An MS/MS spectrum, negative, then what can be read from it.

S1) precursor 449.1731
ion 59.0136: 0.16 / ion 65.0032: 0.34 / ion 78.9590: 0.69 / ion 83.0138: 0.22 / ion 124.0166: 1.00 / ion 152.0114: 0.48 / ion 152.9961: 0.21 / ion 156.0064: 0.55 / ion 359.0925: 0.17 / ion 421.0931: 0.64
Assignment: Fragments with one fitting formula: 83.0138 C4H3O2-, 59.0136 C2H3O2-. Collision energy 27.5.

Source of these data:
Organism listed for the study: Pleuropterus multiflorus
MS platform: Q Exactive
Title: Reference metabolome of Pleuropterus multiflorus, several tissues, redundant spectra removed
